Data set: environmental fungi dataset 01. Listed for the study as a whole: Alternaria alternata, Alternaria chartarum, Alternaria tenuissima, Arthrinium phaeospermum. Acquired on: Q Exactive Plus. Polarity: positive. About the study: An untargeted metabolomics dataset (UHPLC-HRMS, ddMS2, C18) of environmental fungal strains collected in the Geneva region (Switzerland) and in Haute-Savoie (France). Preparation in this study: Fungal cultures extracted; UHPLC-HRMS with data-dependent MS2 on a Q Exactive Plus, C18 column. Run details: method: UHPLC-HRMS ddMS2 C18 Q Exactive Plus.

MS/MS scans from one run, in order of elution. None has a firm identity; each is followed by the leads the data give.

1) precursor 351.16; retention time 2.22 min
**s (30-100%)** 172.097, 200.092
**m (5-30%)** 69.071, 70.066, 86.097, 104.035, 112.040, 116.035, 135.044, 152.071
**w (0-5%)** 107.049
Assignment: Fragments with one fitting formula: 172.097 C8H14NO3+, 152.071 C8H10NO2+, 116.035 C4H6NO3+, 112.040 C5H6NO2+, 104.035 C3H6NO3+, 86.097 C5H12N+, 70.066 C4H8N+. Commonly read as 86.097 (leucine or isoleucine immonium), though other structures fit. No formula scored well. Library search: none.

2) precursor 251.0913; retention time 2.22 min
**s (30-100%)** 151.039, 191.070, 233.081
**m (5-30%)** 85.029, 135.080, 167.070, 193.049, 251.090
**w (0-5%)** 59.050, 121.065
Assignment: Fragments with one fitting formula: 135.080 C9H11O+, 85.029 C4H5O2+. No formula scored well. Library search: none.

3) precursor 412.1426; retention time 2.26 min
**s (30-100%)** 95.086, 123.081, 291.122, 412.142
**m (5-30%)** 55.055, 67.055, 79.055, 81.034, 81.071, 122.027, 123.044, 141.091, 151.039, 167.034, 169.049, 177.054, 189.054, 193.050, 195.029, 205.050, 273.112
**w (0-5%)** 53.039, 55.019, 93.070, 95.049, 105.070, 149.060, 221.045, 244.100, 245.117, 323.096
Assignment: Fragments with one fitting formula: 151.039 C8H7O3+, 141.091 C8H13O2+, 123.081 C8H11O+, 123.044 C7H7O2+, 95.086 C7H11+, 81.034 C5H5O+. No formula scored well. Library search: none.

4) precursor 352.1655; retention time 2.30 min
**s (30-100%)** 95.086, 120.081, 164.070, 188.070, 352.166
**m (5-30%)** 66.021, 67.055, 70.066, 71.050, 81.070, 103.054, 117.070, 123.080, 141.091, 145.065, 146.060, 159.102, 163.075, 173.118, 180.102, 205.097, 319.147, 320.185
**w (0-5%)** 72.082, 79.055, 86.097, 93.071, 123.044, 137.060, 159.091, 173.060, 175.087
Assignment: Fragments with one fitting formula: 173.118 C9H17O3+, 159.102 C8H15O3+, 146.060 C9H8NO+, 123.080 C8H11O+, 120.081 C8H10N+, 117.070 C9H9+, 103.054 C8H7+, 95.086 C7H11+, 81.070 C6H9+. Commonly read as 120.081 (phenylalanine immonium), though other structures fit. No formula scored well. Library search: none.

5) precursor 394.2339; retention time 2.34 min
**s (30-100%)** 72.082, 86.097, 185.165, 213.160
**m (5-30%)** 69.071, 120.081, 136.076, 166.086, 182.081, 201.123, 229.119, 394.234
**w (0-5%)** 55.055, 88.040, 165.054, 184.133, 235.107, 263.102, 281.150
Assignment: Fragments with one fitting formula: 136.076 C8H10NO+, 120.081 C8H10N+. No formula scored well. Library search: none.

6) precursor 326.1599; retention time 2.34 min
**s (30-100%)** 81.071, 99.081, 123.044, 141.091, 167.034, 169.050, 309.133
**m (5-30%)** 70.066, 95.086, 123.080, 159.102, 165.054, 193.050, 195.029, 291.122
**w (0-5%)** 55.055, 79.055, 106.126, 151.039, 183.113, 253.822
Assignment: Fragments with one fitting formula: 169.050 C8H9O4+, 167.034 C8H7O4+, 159.102 C8H15O3+, 141.091 C8H13O2+, 123.080 C8H11O+, 123.044 C7H7O2+, 99.081 C6H11O+, 95.086 C7H11+. No formula scored well. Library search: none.

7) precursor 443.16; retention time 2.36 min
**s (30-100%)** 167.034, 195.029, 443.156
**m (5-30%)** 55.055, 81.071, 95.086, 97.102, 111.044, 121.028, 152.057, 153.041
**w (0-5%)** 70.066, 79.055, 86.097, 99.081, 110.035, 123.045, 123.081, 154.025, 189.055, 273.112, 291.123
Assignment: Fragments with one fitting formula: 123.081 C8H11O+, 121.028 C7H5O2+, 111.044 C6H7O2+, 97.102 C7H13+, 95.086 C7H11+. No formula scored well. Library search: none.

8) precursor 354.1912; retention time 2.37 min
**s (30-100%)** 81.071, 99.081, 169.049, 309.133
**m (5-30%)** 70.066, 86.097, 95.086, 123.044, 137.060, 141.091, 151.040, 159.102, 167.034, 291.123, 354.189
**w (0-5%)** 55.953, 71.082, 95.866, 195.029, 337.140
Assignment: Fragments with one fitting formula: 159.102 C8H15O3+, 141.091 C8H13O2+, 123.044 C7H7O2+, 99.081 C6H11O+, 95.086 C7H11+, 86.097 C5H12N+, 70.066 C4H8N+. No formula scored well. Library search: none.
